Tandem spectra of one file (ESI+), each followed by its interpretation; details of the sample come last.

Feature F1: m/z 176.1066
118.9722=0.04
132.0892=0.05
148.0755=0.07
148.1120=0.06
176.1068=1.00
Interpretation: Tentative composition C11H14NO+. A better scan would help confirm this. Estimated probability 0.87. RT 7.9 min.
Peak assignments: 148.0755 = C9H10NO+ (C2H4 lost); 148.1120 = C10H14N+ (CO lost); 176.1068 = C11H14NO+ (precursor)

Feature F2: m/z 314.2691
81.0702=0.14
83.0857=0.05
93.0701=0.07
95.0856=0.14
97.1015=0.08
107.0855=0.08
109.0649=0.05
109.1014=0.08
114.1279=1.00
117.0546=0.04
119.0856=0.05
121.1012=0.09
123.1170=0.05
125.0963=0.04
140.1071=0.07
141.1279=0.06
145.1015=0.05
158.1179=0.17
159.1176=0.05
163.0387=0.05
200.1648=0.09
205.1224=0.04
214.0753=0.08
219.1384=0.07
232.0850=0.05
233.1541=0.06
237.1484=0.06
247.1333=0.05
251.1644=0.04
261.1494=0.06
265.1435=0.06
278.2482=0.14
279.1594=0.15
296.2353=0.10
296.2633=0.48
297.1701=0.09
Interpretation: Neutral losses: 2 H2O to 278.2482. Low-mass fragments fit 158.1179 C8H16NO2+, 141.1279 C9H17O+, 140.1071 C8H14NO+, 123.1170 C9H15+, 114.1279 C7H16N+, 109.1014 C8H13+, 107.0855 C8H11+, 97.1015 C7H13+, 95.0856 C7H11+, 93.0701 C7H9+, 81.0702 C6H9+. RT 8.0 min.

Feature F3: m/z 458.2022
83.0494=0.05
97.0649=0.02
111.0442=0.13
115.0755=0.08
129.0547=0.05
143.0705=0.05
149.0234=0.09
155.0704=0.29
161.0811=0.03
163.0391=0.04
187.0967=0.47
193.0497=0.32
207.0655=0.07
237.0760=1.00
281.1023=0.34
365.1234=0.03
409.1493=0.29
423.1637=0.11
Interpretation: Likely formula C21H28O10 ([M+NH4]+, ion C21H32NO10+). Estimated probability 0.87. RT 8.1 min.
Peak assignments: 83.0494 = C5H7O+; 111.0442 = C6H7O2+; 115.0755 = C6H11O2+; 129.0547 = C6H9O3+; 143.0705 = C7H11O3+; 149.0234 = C8H5O3+; 155.0704 = C8H11O3+; 163.0391 = C9H7O3+; 187.0967 = C9H15O4+; 193.0497 = C10H9O4+; 207.0655 = C11H11O4+; 237.0760 = C12H13O5+; 281.1023 = C14H17O6+; 409.1493 = C20H25O9+ (CH7NO lost)

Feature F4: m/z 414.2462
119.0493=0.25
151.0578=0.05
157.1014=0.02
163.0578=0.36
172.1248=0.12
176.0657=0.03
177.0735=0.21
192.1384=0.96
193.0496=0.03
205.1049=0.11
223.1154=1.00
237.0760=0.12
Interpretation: Candidate ion formulas, none certain: C25H36NO2S+ (88% of fragment height). RT 8.0 min.

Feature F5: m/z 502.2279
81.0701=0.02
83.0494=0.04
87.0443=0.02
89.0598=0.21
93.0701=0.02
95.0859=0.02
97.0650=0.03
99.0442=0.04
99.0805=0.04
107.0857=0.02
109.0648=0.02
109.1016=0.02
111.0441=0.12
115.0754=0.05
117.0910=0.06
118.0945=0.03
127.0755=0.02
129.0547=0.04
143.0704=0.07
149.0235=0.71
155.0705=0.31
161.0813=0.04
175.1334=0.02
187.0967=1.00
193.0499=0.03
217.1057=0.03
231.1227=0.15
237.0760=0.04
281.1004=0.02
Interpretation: Likely formula C23H32O11 ([M+NH4]+, ion C23H36NO11+). Estimated probability 0.87. RT 7.9 min.
Peak assignments: 83.0494 = C5H7O+; 89.0598 = C4H9O2+; 99.0442 = C5H7O2+; 111.0441 = C6H7O2+; 115.0754 = C6H11O2+; 117.0910 = C6H13O2+; 129.0547 = C6H9O3+; 143.0704 = C7H11O3+; 149.0235 = C8H5O3+; 155.0705 = C8H11O3+; 187.0967 = C9H15O4+; 231.1227 = C11H19O5+

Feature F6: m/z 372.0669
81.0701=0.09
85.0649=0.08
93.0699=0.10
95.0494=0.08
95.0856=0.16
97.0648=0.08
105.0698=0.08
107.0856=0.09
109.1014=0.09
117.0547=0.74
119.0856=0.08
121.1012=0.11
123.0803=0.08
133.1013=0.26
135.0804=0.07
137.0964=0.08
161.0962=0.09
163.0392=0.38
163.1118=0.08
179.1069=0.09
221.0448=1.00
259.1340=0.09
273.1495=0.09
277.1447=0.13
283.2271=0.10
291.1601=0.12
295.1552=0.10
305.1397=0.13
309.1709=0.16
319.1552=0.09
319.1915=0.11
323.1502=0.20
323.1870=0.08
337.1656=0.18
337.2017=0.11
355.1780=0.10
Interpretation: Candidate ion formulas, none certain: C16H19ClNO5S+ (54% of fragment height); C15H19NO6PS+ (51% of fragment height). Low-mass fragments fit 163.1118 C11H15O+, 137.0964 C9H13O+, 135.0804 C9H11O+, 133.1013 C10H13+, 123.0803 C8H11O+, 121.1012 C9H13+, 119.0856 C9H11+, 117.0547 C5H9O3+, 109.1014 C8H13+, 107.0856 C8H11+, 105.0698 C8H9+, 97.0648 C6H9O+, 95.0856 C7H11+, 95.0494 C6H7O+, 93.0699 C7H9+, 85.0649 C5H9O+, 81.0701 C6H9+. RT 7.8 min.

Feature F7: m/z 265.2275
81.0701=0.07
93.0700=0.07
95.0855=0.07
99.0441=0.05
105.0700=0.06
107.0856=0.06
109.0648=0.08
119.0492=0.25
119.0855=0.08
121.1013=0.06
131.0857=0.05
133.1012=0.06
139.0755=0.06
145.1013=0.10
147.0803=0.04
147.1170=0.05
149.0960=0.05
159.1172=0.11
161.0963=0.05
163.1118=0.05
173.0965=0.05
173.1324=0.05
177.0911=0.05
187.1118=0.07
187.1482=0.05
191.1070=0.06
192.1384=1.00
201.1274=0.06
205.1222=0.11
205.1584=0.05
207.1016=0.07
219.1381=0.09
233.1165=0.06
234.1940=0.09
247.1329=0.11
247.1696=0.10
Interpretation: Tentative composition C16H29N2O+. This spectrum alone may not be enough to confirm it. Estimated probability 0.64. RT 8.0 min.
Peak assignments: 81.0701 = C6H9+; 93.0700 = C7H9+; 95.0855 = C7H11+; 105.0700 = C8H9+; 107.0856 = C8H11+; 109.0648 = C7H9O+; 119.0492 = C8H7O+; 119.0855 = C9H11+; 121.1013 = C9H13+; 131.0857 = C10H11+; 133.1012 = C10H13+; 145.1013 = C11H13+; 147.1170 = C11H15+; 149.0960 = C10H13O+; 163.1118 = C11H15O+; 173.1324 = C13H17+ (C3H12N2O lost); 187.1482 = C14H19+ (C2H10N2O lost); 192.1384 = C12H18NO+ (C4H11N lost); 205.1584 = C14H21O+ (C2H8N2 lost)

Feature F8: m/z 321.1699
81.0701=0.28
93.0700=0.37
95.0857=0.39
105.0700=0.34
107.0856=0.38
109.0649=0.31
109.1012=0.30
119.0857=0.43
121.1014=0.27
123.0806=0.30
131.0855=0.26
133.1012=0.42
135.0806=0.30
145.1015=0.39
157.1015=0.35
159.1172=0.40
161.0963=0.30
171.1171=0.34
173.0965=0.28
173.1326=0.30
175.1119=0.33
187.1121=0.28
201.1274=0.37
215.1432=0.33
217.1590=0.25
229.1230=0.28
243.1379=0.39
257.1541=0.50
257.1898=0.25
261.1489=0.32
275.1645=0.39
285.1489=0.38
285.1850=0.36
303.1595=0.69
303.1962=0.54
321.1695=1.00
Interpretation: Likely formula C18H24O5 ([M+H]+, ion C18H25O5+). Estimated probability 0.89. RT 7.8 min.
Peak assignments: 81.0701 = C6H9+; 93.0700 = C7H9+; 95.0857 = C7H11+; 105.0700 = C8H9+; 107.0856 = C8H11+; 109.0649 = C7H9O+; 109.1012 = C8H13+; 119.0857 = C9H11+; 121.1014 = C9H13+; 123.0806 = C8H11O+; 131.0855 = C10H11+; 133.1012 = C10H13+; 135.0806 = C9H11O+; 145.1015 = C11H13+; 157.1015 = C12H13+; 159.1172 = C12H15+; 161.0963 = C11H13O+; 171.1171 = C13H15+; 173.0965 = C12H13O+; 173.1326 = C13H17+; 175.1119 = C12H15O+; 187.1121 = C13H15O+; 201.1274 = C14H17O+; 215.1432 = C15H19O+; 217.1590 = C15H21O+; 229.1230 = C15H17O2+ (C3H8O3 lost); 243.1379 = C16H19O2+ (C2H6O3 lost); 257.1541 = C17H21O2+ (CH2O2 + H2O lost); 261.1489 = C16H21O3+ (C2H4O2 lost); 275.1645 = C17H23O3+ (CH2O2 lost); 285.1489 = C18H21O3+ (2 H2O lost); 303.1595 = C18H23O4+ (H2O lost); 321.1695 = C18H25O5+ (precursor)

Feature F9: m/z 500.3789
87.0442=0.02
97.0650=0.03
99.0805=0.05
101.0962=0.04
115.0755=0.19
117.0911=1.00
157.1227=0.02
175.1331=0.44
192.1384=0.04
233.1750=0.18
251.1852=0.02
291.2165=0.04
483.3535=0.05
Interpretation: [M+NH4]+ of C24H50O9, probably PPG (8), CC(O)COC(C)COC(C)COC(C)COC(C)COC(C)COC(C)COC(C)CO. Likely class: Organooxygen compounds. Estimated probability 0.77. RT 8.0 min.
Chance of each structure for C24H50O9 [M+NH4]+: PPG (8), CC(O)COC(C)COC(C)COC(C)COC(C)COC(C)COC(C)COC(C)CO, p=0.77; OCCCOCCCOCCCOCCCOCCCOCCCOCCCOCCCO, p=0.05; CC(O)COC(C)COC(C)COC(C)COCC(C)OCC(C)OCC(C)OCC(C)O, p=0.04; none of these, p=0.14
Peak assignments: 99.0805 = C6H11O+; 101.0962 = C6H13O+; 115.0755 = C6H11O2+; 117.0911 = C6H13O2+; 175.1331 = C9H19O3+; 233.1750 = C12H25O4+; 483.3535 = C24H51O9+ (NH3 lost)

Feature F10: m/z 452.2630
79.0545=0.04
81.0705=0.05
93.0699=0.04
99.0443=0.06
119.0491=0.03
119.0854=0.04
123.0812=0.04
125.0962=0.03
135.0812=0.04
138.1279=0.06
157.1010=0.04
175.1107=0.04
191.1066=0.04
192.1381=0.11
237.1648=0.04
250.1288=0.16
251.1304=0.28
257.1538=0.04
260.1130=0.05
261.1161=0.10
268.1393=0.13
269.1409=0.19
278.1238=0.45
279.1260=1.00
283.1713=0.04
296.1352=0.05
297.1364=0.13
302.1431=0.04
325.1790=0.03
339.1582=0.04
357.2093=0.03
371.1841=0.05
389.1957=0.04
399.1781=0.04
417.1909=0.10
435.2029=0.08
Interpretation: Tentative composition C24H38NO7+. A better scan would help confirm this. Some main peaks are unassigned, so the spectrum may be mixed. RT 7.9 min.

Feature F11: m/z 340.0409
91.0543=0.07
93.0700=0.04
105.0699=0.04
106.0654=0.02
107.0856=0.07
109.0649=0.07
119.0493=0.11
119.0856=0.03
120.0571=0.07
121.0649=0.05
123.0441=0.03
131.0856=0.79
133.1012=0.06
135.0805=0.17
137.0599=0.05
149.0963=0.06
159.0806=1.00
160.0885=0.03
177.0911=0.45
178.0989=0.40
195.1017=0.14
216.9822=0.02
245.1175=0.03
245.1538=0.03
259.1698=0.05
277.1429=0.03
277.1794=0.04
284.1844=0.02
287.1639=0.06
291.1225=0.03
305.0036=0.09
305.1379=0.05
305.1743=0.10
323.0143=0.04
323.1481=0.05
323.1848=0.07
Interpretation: Candidate ion formulas, none certain: C15H15ClNO4S+ (83% of fragment height). Low-mass fragments fit 137.0599 C8H9O2+, 135.0805 C9H11O+, 133.1012 C10H13+, 131.0856 C10H11+, 109.0649 C7H9O+, 107.0856 C8H11+, 91.0543 C7H7+. RT 7.9 min.

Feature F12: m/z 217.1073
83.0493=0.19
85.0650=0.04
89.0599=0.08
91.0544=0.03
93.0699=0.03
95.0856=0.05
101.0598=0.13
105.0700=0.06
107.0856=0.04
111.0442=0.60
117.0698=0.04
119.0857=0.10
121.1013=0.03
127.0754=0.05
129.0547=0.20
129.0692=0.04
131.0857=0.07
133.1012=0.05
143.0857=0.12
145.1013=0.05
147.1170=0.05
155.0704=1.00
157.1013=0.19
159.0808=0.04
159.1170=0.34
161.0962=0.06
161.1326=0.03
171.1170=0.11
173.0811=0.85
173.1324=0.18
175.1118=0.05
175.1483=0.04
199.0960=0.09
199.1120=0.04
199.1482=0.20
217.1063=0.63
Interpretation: Likely formula C10H16O5 ([M+H]+, ion C10H17O5+). Estimated probability 0.71. RT 7.8 min.
Peak assignments: 83.0493 = C5H7O+; 89.0599 = C4H9O2+; 95.0856 = C7H11+; 101.0598 = C5H9O2+; 105.0700 = C8H9+; 107.0856 = C8H11+; 111.0442 = C6H7O2+; 119.0857 = C9H11+ (CH6O5 lost); 127.0754 = C7H11O2+ (C3H6O3 lost); 129.0547 = C6H9O3+ (C4H8O2 lost); 155.0704 = C8H11O3+ (C2H6O2 lost); 173.0811 = C8H13O4+ (C2H4O lost); 199.0960 = C10H15O4+ (H2O lost); 217.1063 = C10H17O5+ (precursor)

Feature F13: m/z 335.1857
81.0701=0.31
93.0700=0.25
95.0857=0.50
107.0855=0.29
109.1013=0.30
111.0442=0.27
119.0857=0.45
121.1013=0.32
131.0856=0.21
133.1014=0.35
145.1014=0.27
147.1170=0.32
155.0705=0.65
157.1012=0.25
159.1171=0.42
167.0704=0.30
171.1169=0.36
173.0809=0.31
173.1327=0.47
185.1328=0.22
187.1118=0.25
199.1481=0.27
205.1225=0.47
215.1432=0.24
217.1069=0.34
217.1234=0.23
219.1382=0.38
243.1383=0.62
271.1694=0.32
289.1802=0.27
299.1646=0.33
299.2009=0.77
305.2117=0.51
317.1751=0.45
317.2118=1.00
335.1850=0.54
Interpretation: Ion formula C19H27O5+; adduct and structure open. Estimated probability 1.00. RT 7.9 min.
Peak assignments: 81.0701 = C6H9+; 93.0700 = C7H9+; 95.0857 = C7H11+; 107.0855 = C8H11+; 109.1013 = C8H13+; 111.0442 = C6H7O2+; 119.0857 = C9H11+; 121.1013 = C9H13+; 131.0856 = C10H11+; 133.1014 = C10H13+; 145.1014 = C11H13+; 147.1170 = C11H15+; 155.0705 = C8H11O3+; 157.1012 = C12H13+; 159.1171 = C12H15+; 167.0704 = C9H11O3+; 171.1169 = C13H15+; 173.0809 = C8H13O4+; 173.1327 = C13H17+; 185.1328 = C14H17+; 187.1118 = C13H15O+; 199.1481 = C15H19+; 205.1225 = C13H17O2+; 215.1432 = C15H19O+; 217.1069 = C10H17O5+; 217.1234 = C14H17O2+; 219.1382 = C14H19O2+; 243.1383 = C16H19O2+ (C3H8O3 lost); 271.1694 = C18H23O2+ (CH2O2 + H2O lost); 289.1802 = C18H25O3+ (CH2O2 lost); 299.1646 = C19H23O3+ (2 H2O lost); 317.1751 = C19H25O4+ (H2O lost); 335.1850 = C19H27O5+ (precursor)

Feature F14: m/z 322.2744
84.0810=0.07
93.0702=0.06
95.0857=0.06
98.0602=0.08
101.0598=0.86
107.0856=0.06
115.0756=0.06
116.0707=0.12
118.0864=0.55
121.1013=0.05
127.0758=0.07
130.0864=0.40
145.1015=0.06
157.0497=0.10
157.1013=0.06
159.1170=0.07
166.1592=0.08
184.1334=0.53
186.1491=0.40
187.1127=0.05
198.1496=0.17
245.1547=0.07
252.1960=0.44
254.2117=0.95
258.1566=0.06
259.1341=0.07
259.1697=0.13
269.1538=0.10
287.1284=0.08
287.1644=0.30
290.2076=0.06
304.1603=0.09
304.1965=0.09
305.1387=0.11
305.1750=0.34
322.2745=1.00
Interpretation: Likely formula C20H35NO2 ([M+H]+, ion C20H36NO2+). Estimated probability 0.81. RT 7.8 min.
Peak assignments: 84.0810 = C5H10N+; 93.0702 = C7H9+; 95.0857 = C7H11+; 98.0602 = C5H8NO+; 101.0598 = C5H9O2+; 107.0856 = C8H11+; 115.0756 = C6H11O2+; 116.0707 = C5H10NO2+; 118.0864 = C5H12NO2+; 121.1013 = C9H13+; 127.0758 = C7H11O2+; 130.0864 = C6H12NO2+; 145.1015 = C11H13+; 157.1013 = C12H13+; 159.1170 = C12H15+; 166.1592 = C11H20N+; 184.1334 = C10H18NO2+; 186.1491 = C10H20NO2+; 198.1496 = C11H20NO2+; 252.1960 = C15H26NO2+ (C5H10 lost); 254.2117 = C15H28NO2+ (C5H8 lost); 322.2745 = C20H36NO2+ (precursor)

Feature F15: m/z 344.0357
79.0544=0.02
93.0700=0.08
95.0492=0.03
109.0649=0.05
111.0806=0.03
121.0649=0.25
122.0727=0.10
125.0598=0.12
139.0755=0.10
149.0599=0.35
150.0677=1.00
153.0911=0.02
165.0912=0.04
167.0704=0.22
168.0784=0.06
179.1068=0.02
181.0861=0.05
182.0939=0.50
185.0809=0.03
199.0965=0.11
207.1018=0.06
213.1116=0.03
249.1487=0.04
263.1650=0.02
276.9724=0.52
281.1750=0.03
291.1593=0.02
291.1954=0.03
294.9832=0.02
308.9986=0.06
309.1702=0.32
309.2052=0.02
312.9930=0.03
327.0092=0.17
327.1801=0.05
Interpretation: Candidate ion formulas, none certain: C14H15ClNO5S+ (88% of fragment height). Neutral losses: NH3 to 327.0092. Low-mass fragments fit 139.0755 C8H11O2+, 125.0598 C7H9O2+, 121.0649 C8H9O+, 93.0700 C7H9+. RT 7.8 min.

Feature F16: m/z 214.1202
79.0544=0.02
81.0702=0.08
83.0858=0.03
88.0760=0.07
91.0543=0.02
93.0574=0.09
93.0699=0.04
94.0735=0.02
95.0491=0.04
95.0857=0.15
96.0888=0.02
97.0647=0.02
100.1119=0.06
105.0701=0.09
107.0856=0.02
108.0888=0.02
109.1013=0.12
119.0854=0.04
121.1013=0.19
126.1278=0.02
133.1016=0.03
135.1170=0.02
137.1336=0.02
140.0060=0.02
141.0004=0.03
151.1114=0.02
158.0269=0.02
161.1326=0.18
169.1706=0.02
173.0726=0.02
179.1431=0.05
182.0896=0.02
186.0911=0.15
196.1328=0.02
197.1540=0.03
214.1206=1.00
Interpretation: Likely formula C12H17NO ([M+Na]+, ion C12H17NNaO+). Estimated probability 0.71. RT 8.0 min.
Peak assignments: 79.0544 = C6H7+; 81.0702 = C6H9+; 83.0858 = C6H11+; 88.0760 = C4H10NO+; 91.0543 = C7H7+; 93.0574 = C6H7N+•; 93.0699 = C7H9+; 95.0491 = C6H7O+; 95.0857 = C7H11+; 97.0647 = C6H9O+; 100.1119 = C6H14N+; 105.0701 = C8H9+; 107.0856 = C8H11+; 109.1013 = C8H13+; 119.0854 = C9H11+ (C3H6NNaO lost); 121.1013 = C9H13+ (C3H4NNaO lost); 126.1278 = C8H16N+ (C4HNaO lost); 133.1016 = C10H13+ (C2H4NNaO lost); 135.1170 = C10H15+ (C2H2NNaO lost); 137.1336 = C10H17+ (C2NNaO lost); 151.1114 = C10H15O+ (C2H2NNa lost); 161.1326 = C12H17+ (NNaO lost); 214.1206 = C12H17NNaO+ (precursor)

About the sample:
Source given for the study: environmental samples
Acquired on: Q Exactive
Study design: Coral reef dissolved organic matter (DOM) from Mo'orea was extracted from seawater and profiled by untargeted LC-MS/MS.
Method: Q Exactive LC-MS/MS, PPL extract
Material: seawater DOM (PPL extract)
Setting: coral reef, Mo'orea
Title: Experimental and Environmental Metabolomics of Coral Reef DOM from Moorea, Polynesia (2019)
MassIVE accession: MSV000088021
